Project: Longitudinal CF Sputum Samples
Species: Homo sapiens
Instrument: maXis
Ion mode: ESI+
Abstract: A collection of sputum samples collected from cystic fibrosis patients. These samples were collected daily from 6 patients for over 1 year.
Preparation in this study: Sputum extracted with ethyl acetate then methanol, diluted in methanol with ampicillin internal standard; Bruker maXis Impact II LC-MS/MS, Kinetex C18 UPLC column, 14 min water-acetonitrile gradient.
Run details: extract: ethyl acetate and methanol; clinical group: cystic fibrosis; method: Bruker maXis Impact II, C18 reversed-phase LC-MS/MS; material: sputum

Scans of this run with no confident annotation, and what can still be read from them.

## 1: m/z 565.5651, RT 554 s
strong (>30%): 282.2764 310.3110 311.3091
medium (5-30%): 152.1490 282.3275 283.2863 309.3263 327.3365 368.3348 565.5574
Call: [M+H]+ of C36H72N2O2; a weak lead is N-[2-(hexadecanoylamino)ethyl]octadecanamide, CCCCCCCCCCCCCCCCCC(=O)NCCNC(=O)CCCCCCCCCCCCCCC or something close to it. This scan alone may not settle the call. (p = 0.69).
Structure candidates for C36H72N2O2 [M+H]+, most likely first: N-[2-(hexadecanoylamino)ethyl]octadecanamide, CCCCCCCCCCCCCCCCCC(=O)NCCNC(=O)CCCCCCCCCCCCCCC 0.69; something else 0.31
Fragment ions: 309.3263 C20H41N2+; 310.3110 C20H40NO+; 327.3365 C20H43N2O+

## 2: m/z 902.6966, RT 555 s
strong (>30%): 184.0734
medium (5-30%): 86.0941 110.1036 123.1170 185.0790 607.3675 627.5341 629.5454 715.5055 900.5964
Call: Probably PC O-46:7, C54H96NO7P, as [M+H]+. (p = 0.74).
Fragment ions: 123.1170 C9H15+; 627.5341 C41H71O4+; 715.5055 C43H72O6P+

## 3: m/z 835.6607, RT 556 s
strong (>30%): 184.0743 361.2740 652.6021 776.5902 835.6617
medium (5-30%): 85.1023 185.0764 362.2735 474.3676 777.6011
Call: Tentative composition C47H93N2NaO6P+. This scan alone may not settle the call.

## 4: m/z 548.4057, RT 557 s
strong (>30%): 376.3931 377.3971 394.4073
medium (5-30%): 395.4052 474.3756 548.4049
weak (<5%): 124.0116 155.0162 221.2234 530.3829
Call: Tentative composition C29H59NO6P+. This scan alone may not settle the call. (p = 0.81).
Fragment ions: 376.3931 C26H50N+; 548.4049 C29H59NO6P+ precursor

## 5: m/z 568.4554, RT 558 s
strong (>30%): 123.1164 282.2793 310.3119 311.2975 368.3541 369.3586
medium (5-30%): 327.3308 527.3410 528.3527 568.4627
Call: Tentative composition C33H62NO6+. This scan alone may not settle the call.

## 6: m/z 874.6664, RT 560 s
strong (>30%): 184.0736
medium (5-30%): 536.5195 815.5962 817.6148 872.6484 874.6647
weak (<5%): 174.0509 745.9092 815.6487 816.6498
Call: Probably PC O-44:7, C52H92NO7P, as [M+H]+. (p = 0.85).
Fragment ions: 536.5195 C38H66N+; 815.5962 C49H84O7P+ (loss of C3H9N); 874.6647 C52H93NO7P+ precursor

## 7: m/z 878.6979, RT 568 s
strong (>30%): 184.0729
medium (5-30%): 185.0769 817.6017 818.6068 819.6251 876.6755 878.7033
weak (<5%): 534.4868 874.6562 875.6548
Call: Likely formula C52H96NO7P ([M+H]+, ion C52H97NO7P+). This scan alone may not settle the call. (p = 0.71).
Fragment ions: 819.6251 C49H88O7P+ (loss of C3H9N); 878.7033 C52H97NO7P+ precursor

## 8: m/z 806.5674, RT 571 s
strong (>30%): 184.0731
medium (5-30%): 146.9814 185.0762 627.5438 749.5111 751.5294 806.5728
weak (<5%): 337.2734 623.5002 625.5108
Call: Likely formula C46H80NO8P ([M+H]+, ion C46H81NO8P+). Likely class: Glycerophospholipids. (p = 0.89).
Fragment ions: 627.5438 C38H76O4P+; 749.5111 C43H74O8P+ (loss of C3H7N); 806.5728 C46H81NO8P+ precursor

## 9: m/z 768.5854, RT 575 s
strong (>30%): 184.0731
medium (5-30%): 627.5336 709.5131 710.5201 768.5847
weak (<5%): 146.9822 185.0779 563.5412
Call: A weak lead: PC O-36:4, C44H82NO7P, [M+H]+. This scan alone may not settle the call. (p = 0.67).
Fragment ions: 627.5336 C41H71O4+; 709.5131 C41H74O7P+ (loss of C3H9N); 768.5847 C44H83NO7P+ precursor

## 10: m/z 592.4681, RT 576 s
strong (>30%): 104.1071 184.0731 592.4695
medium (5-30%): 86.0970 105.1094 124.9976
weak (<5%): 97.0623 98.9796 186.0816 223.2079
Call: A weak lead: LPC O-24:1, C32H66NO6P, [M+H]+. This scan alone may not settle the call. (p = 0.66).
Fragment ions: 86.0970 C5H12N+; 104.1071 C5H14NO+; 592.4695 C32H67NO6P+ precursor

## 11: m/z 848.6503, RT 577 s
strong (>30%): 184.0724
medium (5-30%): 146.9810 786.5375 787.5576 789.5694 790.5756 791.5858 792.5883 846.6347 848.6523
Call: A weak lead: PC O-42:6, C50H90NO7P, [M+H]+. This scan alone may not settle the call. (p = 0.69).
Fragment ions: 790.5756 C46H81NO7P+ (loss of C4H10); 792.5883 C46H83NO7P+ (loss of C4H8); 848.6523 C50H91NO7P+ precursor

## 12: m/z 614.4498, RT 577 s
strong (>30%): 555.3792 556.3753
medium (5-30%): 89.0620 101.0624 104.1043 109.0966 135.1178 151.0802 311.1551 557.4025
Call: Probably LPC O-24:1, C32H66NO6P, as [M+Na]+. (p = 0.73).
Fragment ions: 555.3792 C29H57NaO6P+ (loss of C3H9N)

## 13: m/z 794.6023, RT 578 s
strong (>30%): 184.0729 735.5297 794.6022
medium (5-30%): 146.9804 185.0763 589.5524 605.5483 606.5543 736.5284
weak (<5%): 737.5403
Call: Probably PC O-38:5, C46H84NO7P, as [M+H]+. This scan alone may not settle the call. (p = 0.80).
Fragment ions: 589.5524 C39H73O3+; 605.5483 C39H73O4+; 735.5297 C43H76O7P+ (loss of C3H9N); 736.5284 C42H75NO7P+ (loss of C4H10); 794.6022 C46H85NO7P+ precursor

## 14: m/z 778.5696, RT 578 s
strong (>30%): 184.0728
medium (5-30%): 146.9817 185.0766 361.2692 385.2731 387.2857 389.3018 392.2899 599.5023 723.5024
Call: The ion is C45H81NO7P+. Likely class: Glycerophospholipids. This scan alone may not settle the call. (p = 0.90).
Fragment ions: 385.2731 C25H37O3+; 392.2899 C24H40O4+•; 599.5023 C39H67O4+

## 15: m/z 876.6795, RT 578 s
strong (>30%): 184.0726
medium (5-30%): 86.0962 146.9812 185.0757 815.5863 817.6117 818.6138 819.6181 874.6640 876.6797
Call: Likely formula C52H94NO7P ([M+H]+, ion C52H95NO7P+). (p = 0.79).
Fragment ions: 86.0962 C5H12N+; 817.6117 C49H86O7P+ (loss of C3H9N); 876.6797 C52H95NO7P+ precursor
